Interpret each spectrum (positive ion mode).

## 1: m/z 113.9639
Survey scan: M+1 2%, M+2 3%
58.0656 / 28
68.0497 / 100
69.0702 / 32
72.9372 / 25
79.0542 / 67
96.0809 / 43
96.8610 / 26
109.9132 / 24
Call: Likely iron adduct ion: FeC2H4NO+. This scan alone may not settle the call. Confidence 0.95. Observed at 2.9 min. Collision energy 57.

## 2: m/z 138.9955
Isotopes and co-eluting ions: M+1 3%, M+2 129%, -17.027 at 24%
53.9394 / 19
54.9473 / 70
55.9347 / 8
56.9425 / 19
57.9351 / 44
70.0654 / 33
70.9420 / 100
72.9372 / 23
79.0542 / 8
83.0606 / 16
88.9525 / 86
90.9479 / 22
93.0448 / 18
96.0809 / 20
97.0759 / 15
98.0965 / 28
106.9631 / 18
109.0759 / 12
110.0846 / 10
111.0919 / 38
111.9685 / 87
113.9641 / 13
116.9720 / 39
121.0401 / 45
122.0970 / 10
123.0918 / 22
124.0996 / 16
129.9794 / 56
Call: Reads as inorganic or metal-containing ion. Confidence 0.80. Observed at 2.9 min. Collision energy 57.

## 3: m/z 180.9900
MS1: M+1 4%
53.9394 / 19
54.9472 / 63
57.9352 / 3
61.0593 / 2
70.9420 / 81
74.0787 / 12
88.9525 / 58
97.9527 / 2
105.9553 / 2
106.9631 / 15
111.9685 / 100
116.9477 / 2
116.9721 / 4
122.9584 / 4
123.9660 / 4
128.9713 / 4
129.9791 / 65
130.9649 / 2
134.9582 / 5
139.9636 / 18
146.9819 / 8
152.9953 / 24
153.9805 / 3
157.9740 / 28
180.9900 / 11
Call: Reads as inorganic or metal-containing ion. Confidence 0.80. Observed at 2.9 min. Collision energy 57.

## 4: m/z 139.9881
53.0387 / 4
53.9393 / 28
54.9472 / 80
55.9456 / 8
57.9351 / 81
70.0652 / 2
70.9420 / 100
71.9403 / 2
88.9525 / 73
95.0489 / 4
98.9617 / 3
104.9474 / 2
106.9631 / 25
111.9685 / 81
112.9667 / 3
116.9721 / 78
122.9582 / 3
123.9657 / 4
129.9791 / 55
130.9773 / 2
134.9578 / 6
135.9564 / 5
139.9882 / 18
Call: Reads as inorganic or metal-containing ion. Confidence 0.80. The spectrum may be mixed. Observed at 2.9 min. Collision energy 57.

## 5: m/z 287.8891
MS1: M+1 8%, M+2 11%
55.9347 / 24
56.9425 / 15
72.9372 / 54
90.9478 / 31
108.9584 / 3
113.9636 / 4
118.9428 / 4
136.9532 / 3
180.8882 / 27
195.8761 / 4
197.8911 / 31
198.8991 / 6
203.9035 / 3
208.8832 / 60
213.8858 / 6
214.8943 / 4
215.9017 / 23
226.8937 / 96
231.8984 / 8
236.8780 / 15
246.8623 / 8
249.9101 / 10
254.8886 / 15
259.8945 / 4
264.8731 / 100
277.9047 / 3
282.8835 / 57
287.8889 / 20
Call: Reads as inorganic or metal-containing ion. Confidence 0.80. Observed at 2.9 min. Collision energy 57.

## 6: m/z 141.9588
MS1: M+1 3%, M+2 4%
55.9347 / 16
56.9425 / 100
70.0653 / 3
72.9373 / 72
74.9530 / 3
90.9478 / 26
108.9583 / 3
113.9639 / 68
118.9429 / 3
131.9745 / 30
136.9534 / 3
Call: Reads as inorganic or metal-containing ion. Confidence 0.80. Observed at 2.9 min. Collision energy 57.

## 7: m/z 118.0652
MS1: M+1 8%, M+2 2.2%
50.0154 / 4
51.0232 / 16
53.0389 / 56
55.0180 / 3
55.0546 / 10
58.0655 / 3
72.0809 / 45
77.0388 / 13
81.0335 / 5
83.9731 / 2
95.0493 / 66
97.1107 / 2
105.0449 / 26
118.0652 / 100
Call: The ion is C8H8N+. Observed at 2.9 min. Collision energy 57.

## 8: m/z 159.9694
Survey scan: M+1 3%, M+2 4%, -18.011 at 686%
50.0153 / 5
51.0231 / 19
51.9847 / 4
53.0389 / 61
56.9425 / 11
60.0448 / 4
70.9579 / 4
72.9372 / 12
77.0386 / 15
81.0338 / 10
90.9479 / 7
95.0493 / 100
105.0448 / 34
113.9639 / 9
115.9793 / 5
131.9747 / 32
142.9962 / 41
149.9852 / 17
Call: Precursor loses CO to 131.9747. No formula scored well. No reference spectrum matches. Observed at 2.9 min. Collision energy 57.

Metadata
Study organism: Eggerthella lenta
Instrument: Thermo Q Exactive HF hybrid Orbitrap
This injection: arg group: R; time: 44; time point: TP3; chromatography: HILIC; ACQUITY UPLC BEH Amide (150 x 2.1mm,1.7um); sample: R_2243_TP3i_2
Dataset: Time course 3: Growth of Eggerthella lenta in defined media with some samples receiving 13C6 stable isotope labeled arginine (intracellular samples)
